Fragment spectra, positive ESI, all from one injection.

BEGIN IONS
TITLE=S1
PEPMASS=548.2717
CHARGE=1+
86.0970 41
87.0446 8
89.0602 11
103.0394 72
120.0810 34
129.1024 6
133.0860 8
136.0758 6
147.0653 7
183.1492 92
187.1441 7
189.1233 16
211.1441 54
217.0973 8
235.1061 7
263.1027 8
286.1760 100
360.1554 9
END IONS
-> Peaks explained: 286.1760 C13H24N3O4+, 183.1492 C10H19N2O+, 103.0394 C4H7O3+. C26H38N5O8+; most likely C26H37N5O8 as [M+H]+. No structure assigned. Observed at 4.4 min.

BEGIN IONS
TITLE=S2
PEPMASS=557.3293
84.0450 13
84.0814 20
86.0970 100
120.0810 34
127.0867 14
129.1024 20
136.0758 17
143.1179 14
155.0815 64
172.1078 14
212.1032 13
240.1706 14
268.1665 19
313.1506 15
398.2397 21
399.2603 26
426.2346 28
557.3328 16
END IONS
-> Ion formula probably C25H45N6O8+. This spectrum alone may not be enough to confirm it. Observed at 4.4 min.

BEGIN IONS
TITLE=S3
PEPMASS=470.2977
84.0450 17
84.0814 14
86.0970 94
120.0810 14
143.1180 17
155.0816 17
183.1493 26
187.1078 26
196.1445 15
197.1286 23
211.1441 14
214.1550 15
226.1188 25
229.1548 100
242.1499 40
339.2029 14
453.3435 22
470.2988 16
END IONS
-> Main product ions: 242.1499 C11H20N3O3+, 229.1548 C11H21N2O3+, 187.1078 C8H15N2O3+, 86.0970 C5H12N+. Tentatively CCC(C)C(NC(=O)C1CCCN1C(=O)C(CCC(N)=O)NC(=O)C(N)CC(C)C)C(=O)O or a related isomer (C22H39N5O6, [M+H]+). Observed at 4.4 min.

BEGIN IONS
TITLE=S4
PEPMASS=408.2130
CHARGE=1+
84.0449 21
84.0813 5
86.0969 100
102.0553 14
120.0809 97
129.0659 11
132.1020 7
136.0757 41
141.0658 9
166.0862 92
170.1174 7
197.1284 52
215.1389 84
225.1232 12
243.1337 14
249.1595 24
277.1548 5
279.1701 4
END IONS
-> Tentatively Glu-Ile-Phe, CCC(C)C(NC(=O)C(N)CCC(=O)O)C(=O)NC(Cc1ccccc1)C(=O)O or a related isomer (C20H29N3O6, [M+H]+). Observed at 4.5 min.
Candidates for C20H29N3O6 [M+H]+, with the chance of each: Glu-Leu-Phe, CC(C)CC(NC(=O)C(N)CCC(=O)O)C(=O)NC(Cc1ccccc1)C(=O)O (30%) | Glu-Ile-Phe, CCC(C)C(NC(=O)C(N)CCC(=O)O)C(=O)NC(Cc1ccccc1)C(=O)O (28%) | something else (42%)

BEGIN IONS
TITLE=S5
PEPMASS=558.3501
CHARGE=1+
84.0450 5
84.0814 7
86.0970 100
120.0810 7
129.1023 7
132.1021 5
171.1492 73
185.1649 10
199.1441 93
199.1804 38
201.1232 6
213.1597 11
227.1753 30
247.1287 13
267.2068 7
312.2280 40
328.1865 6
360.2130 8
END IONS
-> Ion formula probably C26H48N5O8+. This spectrum alone may not be enough to confirm it. Observed at 4.4 min.

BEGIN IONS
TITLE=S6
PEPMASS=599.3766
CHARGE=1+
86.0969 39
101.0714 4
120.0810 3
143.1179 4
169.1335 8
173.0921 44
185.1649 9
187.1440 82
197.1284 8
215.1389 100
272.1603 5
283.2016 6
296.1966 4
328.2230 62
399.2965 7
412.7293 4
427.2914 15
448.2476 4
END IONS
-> C28H51N6O8+; most likely C28H50N6O8 as [M+H]+. No structure assigned. Observed at 4.5 min.

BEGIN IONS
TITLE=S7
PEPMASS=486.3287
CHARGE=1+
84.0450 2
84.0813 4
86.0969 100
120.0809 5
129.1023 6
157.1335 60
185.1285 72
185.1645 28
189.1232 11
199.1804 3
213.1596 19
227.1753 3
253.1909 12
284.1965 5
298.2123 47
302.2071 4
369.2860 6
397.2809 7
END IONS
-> Tentatively CCC(C)C(N)C(=O)NC(C)C(=O)NC(C)C(=O)NC(CC(C)C)C(=O)NC(C(=O)O)C(C)C or a related isomer (C23H43N5O6, [M+H]+). Observed at 4.4 min.

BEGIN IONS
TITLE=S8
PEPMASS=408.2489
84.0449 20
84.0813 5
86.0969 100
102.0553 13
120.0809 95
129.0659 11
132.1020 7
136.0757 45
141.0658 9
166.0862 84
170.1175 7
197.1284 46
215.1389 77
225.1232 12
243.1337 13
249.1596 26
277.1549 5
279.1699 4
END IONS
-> Fragments: 215.1389 C10H19N2O3+, 197.1284 C10H17N2O2+, 166.0862 C9H12NO2+, 86.0969 C5H12N+. Tentatively Tyr-Leu-Ile, CCC(C)C(NC(=O)C(CC(C)C)NC(=O)C(N)Cc1ccc(O)cc1)C(=O)O or a related isomer (C21H33N3O5, [M+H]+). Observed at 4.5 min.

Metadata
Study organism: Lingulodinium
Acquired on: Q Exactive
Study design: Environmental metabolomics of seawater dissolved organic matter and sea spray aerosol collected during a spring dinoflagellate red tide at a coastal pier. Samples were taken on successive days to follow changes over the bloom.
Setting: coastal pier, red tide bloom
Material: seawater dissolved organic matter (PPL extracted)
Method: positive mode
Dataset: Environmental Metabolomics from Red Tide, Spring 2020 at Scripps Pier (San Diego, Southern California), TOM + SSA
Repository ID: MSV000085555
